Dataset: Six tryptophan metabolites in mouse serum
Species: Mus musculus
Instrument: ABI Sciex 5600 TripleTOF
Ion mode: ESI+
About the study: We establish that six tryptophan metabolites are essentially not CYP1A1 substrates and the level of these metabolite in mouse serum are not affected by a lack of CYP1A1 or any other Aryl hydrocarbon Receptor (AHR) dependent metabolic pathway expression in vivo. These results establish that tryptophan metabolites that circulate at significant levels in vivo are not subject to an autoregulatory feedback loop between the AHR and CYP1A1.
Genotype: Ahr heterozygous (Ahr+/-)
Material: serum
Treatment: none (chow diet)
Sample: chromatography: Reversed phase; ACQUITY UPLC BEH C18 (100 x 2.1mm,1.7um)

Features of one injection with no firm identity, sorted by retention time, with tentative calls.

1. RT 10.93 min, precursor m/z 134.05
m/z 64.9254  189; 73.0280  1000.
Likely inorganic or metal-containing ion. This scan alone may not settle the call.

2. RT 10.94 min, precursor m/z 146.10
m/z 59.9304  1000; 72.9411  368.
Likely inorganic or metal-containing ion. This scan alone may not settle the call.

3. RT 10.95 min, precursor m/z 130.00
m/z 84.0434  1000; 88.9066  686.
Likely inorganic or metal-containing ion. This scan alone may not settle the call.

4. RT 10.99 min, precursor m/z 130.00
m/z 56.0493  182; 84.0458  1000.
Likely inorganic or metal-containing ion. This scan alone may not settle the call.

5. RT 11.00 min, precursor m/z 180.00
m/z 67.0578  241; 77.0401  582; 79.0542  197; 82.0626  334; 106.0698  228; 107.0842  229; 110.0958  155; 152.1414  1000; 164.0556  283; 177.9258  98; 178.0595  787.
Likely inorganic or metal-containing ion. This scan alone may not settle the call.

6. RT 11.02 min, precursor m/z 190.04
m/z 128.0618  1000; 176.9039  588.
Likely inorganic or metal-containing ion. This scan alone may not settle the call.

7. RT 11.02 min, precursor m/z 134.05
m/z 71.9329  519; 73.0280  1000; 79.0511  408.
Likely inorganic or metal-containing ion. This scan alone may not settle the call.

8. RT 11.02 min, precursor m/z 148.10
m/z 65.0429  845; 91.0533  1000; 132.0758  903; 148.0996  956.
Likely inorganic or metal-containing ion. This scan alone may not settle the call.

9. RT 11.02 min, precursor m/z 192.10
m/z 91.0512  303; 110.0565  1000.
Likely inorganic or metal-containing ion. This scan alone may not settle the call.

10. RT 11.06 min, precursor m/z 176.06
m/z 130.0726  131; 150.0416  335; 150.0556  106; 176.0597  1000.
Likely inorganic or metal-containing ion. This scan alone may not settle the call.

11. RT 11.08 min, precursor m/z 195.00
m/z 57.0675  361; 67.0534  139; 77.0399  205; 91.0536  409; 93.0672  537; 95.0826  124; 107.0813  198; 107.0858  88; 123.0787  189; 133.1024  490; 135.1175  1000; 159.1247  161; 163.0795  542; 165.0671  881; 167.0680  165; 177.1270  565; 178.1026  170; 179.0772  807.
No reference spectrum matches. Formula: undetermined.

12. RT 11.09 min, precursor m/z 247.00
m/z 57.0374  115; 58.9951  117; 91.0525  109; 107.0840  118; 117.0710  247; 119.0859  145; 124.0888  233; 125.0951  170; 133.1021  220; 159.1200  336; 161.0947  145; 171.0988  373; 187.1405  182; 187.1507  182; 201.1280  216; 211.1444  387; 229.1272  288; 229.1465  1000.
Likely inorganic or metal-containing ion. This scan alone may not settle the call.

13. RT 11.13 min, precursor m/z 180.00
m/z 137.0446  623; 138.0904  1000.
Likely inorganic or metal-containing ion. This scan alone may not settle the call.

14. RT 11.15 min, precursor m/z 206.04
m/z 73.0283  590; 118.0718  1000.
Likely inorganic or metal-containing ion. This scan alone may not settle the call.

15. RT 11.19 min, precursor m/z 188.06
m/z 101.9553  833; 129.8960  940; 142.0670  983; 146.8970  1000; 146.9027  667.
Likely inorganic or metal-containing ion. This scan alone may not settle the call.

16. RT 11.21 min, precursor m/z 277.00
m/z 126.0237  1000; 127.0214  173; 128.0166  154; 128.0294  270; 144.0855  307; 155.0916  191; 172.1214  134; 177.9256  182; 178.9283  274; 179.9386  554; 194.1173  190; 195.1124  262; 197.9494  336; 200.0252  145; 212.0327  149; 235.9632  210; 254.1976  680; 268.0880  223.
Likely inorganic or metal-containing ion. This scan alone may not settle the call.

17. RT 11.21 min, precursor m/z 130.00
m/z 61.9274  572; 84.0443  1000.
Likely inorganic or metal-containing ion. This scan alone may not settle the call.

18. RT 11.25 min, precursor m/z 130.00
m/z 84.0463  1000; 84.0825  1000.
Likely inorganic or metal-containing ion. This scan alone may not settle the call.

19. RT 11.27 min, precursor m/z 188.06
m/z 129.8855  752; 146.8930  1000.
Likely inorganic or metal-containing ion. This scan alone may not settle the call.

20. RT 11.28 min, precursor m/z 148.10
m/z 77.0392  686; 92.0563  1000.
Likely inorganic or metal-containing ion. This scan alone may not settle the call.

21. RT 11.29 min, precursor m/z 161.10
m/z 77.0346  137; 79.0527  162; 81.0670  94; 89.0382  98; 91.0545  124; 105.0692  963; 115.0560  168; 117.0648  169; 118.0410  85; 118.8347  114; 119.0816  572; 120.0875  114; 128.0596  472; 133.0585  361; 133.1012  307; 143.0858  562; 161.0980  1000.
Likely inorganic or metal-containing ion. This scan alone may not settle the call.

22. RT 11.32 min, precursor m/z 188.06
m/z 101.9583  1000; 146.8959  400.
Likely inorganic or metal-containing ion. This scan alone may not settle the call.

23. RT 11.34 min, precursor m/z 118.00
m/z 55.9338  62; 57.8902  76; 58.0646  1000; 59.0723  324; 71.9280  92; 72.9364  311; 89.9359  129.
Likely inorganic or metal-containing ion. This scan alone may not settle the call.

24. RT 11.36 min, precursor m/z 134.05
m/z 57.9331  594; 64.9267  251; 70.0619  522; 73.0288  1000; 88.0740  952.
Likely inorganic or metal-containing ion. This scan alone may not settle the call.

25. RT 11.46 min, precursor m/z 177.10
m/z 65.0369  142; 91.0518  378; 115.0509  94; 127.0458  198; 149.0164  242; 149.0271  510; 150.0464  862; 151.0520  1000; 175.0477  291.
Likely inorganic or metal-containing ion. This scan alone may not settle the call.
